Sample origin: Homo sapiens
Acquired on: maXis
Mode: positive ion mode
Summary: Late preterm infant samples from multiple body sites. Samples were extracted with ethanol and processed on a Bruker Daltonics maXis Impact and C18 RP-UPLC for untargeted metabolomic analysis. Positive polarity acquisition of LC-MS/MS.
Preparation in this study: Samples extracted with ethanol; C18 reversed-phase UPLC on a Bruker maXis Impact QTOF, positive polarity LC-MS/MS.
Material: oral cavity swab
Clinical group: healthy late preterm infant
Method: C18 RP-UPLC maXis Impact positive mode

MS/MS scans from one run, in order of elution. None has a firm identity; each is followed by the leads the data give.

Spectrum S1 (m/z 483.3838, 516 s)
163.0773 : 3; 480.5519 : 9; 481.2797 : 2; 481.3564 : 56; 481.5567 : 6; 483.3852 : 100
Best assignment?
Ion formula probably C30H52NaO3+. This scan alone may not settle the call.

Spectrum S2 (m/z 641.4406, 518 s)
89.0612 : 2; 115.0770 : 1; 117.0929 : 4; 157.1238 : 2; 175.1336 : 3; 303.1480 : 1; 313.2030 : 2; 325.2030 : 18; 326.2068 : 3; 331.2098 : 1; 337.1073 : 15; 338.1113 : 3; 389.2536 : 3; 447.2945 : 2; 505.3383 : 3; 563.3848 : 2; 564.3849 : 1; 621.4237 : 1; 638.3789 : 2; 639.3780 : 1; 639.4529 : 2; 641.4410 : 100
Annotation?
By mass alone: 117.0929 C6H13O2+, 89.0612 C4H9O2+. No formula scored well. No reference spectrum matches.

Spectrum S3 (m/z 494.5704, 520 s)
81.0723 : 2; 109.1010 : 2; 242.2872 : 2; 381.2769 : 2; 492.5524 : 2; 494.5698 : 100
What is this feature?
Ion formula C34H72N+; adduct and structure open. This scan alone may not settle the call.

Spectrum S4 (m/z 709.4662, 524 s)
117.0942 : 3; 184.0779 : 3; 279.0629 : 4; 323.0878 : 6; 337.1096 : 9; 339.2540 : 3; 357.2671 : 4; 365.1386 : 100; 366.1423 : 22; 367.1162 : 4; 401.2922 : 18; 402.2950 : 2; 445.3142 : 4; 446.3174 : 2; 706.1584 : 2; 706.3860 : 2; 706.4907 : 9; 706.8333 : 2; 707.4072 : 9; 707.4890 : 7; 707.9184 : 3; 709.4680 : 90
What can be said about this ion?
Ranked ion formulas (unconfirmed): C43H65O8+ 0.18. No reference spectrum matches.

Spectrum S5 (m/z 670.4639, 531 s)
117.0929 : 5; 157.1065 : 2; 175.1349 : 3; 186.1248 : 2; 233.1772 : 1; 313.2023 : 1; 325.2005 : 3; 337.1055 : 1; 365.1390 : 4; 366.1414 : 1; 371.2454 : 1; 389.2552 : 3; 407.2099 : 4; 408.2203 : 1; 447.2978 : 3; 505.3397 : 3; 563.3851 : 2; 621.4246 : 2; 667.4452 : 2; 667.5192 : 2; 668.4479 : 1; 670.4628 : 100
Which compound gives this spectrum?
By mass alone: 117.0929 C6H13O2+. No formula scored well. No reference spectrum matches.

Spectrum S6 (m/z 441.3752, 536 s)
95.0866 : 5 C7H11+; 107.0877 : 3; 109.0997 : 2 C8H13+; 121.1041 : 2; 123.1176 : 3 C9H15+; 135.1178 : 5 C10H15+; 137.1340 : 3 C10H17+; 149.0960 : 6 C10H13O+; 175.1498 : 2 C13H19+; 177.1645 : 3 C13H21+; 189.1647 : 5 C14H21+; 191.1800 : 3 C14H23+; 233.1911 : 2 C16H25O+; 235.1712 : 7 C15H23O2+; 243.2167 : 2; 285.2238 : 2 C20H29O+ (loss of C10H20O); 287.2399 : 8 C20H31O+ (loss of C10H18O); 288.2450 : 3; 423.3651 : 4 C30H47O+ (loss of H2O); 438.3473 : 7; 439.3548 : 5; 441.3750 : 100 C30H49O2+ precursor
Best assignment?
Ion formula probably C30H49O2+. This scan alone may not settle the call. (p = 0.84).
Chance of each structure for C30H48O2 [M+H]+: 11-oxo-alpha-amyrin, CC1CCC2(C)CCC3(C)C(=CC(=O)C4C5(C)CCC(O)C(C)(C)C5CCC43C)C2C1C: 0.11; 11-oxo-beta-amyrin, CC1(C)CCC2(C)CCC3(C)C(=CC(=O)C4C5(C)CCC(O)C(C)(C)C5CCC43C)C2C1: 0.09; something else: 0.80

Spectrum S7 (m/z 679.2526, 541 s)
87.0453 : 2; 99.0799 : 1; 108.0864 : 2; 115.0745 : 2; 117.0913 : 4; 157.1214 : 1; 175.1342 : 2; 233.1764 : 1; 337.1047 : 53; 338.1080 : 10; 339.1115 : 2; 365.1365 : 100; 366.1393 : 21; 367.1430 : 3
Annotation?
Ranked ion formulas (unconfirmed): C40H39O10+ 0.14. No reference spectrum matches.

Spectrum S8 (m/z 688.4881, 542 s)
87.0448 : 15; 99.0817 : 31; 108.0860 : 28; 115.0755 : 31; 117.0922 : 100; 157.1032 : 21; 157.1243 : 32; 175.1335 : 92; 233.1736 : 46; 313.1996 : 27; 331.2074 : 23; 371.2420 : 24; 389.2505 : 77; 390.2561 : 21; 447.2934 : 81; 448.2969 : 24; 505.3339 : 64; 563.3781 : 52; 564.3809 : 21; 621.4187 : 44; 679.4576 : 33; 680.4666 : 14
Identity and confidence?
By mass alone: 157.1243 C9H17O2+, 87.0448 C4H7O2+. Ranked ion formulas (unconfirmed): C37H71NO8P+ 0.09. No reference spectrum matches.

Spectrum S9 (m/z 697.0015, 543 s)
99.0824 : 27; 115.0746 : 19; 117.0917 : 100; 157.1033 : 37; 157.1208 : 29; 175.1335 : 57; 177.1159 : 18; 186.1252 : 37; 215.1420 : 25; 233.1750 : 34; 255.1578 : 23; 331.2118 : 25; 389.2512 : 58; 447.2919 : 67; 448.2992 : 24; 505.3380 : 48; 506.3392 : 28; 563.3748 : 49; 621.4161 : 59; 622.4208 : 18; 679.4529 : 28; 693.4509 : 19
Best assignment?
By mass alone: 99.0824 C6H11O+. No formula scored well. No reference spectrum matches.

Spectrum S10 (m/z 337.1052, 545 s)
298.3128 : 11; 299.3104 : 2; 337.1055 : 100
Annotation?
Ion formula probably C18H18NaO5+. This scan alone may not settle the call.

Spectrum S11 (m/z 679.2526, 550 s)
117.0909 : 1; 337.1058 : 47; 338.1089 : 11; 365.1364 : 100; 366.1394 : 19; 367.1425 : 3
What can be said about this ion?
Ranked ion formulas (unconfirmed): C40H39O10+ 0.20. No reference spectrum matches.

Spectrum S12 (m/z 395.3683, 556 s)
81.0709 : 25 C6H9+; 95.0866 : 29 C7H11+; 105.0706 : 25 C8H9+; 107.0865 : 22 C8H11+; 109.1013 : 19 C8H13+; 119.0856 : 17 C9H11+; 121.1015 : 14 C9H13+; 131.0863 : 27 C10H11+; 133.1012 : 41 C10H13+; 145.1018 : 95 C11H13+; 146.1054 : 13; 147.1177 : 68 C11H15+; 157.1021 : 29 C12H13+; 159.1180 : 100 C12H15+; 160.1201 : 12; 161.1343 : 20 C12H17+; 173.1334 : 31 C13H17+; 187.1492 : 19 C14H19+; 199.1499 : 21 C15H19+ (loss of C14H28); 213.1638 : 13 C16H21+ (loss of C13H26); 255.2159 : 14; 395.3688 : 96 C29H47+ precursor
Identity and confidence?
Ion formula probably C29H47+. (p = 0.88).
Chance of each structure: Ikshusterol, CCC(CCC(C)C1CCC2C3C(O)C=C4CC(O)CCC4(C)C3CCC12C)C(C)C as [M+H-2H2O]+: 0.19; Stigmast-4-ene-3,6-diol, CCC(CCC(C)C1CCC2C3CC(O)C4=CC(O)CCC4(C)C3CCC12C)C(C)C as [M+H-2H2O]+: 0.04; CCC(CCC(C)C1CCC2C3C=CC4=CC=CCC4(C)C3CCC12C)C(C)C as [M+H]+: 0.04; something else: 0.73

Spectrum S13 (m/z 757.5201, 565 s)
117.0911 : 5 C6H13O2+; 157.1068 : 2; 157.1208 : 2 C9H17O2+; 175.1336 : 4 C9H19O3+; 184.0729 : 1; 186.1243 : 3 C11H17NNa+; 233.1782 : 2; 313.1976 : 2; 331.2090 : 2; 389.2513 : 4; 390.2556 : 2; 445.2339 : 2; 447.2950 : 6; 505.3360 : 6; 506.3383 : 1; 563.3751 : 4; 564.3773 : 2; 621.4193 : 5; 622.4220 : 2; 679.4619 : 3; 737.5016 : 2; 757.5197 : 100 C42H75N2NaO6P+ precursor
Which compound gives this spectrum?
Ion formula probably C42H75N2NaO6P+. Another ion of the same compound would help confirm this. (p = 0.80)

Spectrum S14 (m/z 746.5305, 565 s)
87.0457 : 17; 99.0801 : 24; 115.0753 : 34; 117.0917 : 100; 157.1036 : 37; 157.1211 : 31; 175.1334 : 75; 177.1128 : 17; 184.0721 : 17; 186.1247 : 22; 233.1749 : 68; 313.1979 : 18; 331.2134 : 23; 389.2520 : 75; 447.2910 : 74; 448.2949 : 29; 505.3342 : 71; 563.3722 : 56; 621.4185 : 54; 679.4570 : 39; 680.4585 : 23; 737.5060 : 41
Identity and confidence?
By mass alone: 87.0457 C4H7O2+. Ranked ion formulas (unconfirmed): C40H77NO9P+ 0.15. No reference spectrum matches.

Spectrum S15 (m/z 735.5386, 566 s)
87.0451 : 38 C4H7O2+; 99.0800 : 19 C6H11O+; 101.0972 : 10 C6H13O+; 108.0863 : 71; 115.0758 : 42 C6H11O2+; 117.0914 : 100 C6H13O2+; 124.0775 : 11 C7H10NO+; 133.0858 : 15; 137.1075 : 30; 146.0937 : 12; 157.1230 : 34 C9H17O2+; 166.1285 : 14; 175.1338 : 67 C9H19O3+; 177.1126 : 11; 233.1737 : 41; 291.2164 : 11; 309.2264 : 13; 337.1033 : 13; 365.1363 : 12; 367.2695 : 11 C17H40N2O4P+; 621.4177 : 10; 732.4479 : 18
Best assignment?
Ion formula probably C42H76N2O6P+. This scan alone may not settle the call. (p = 0.74)
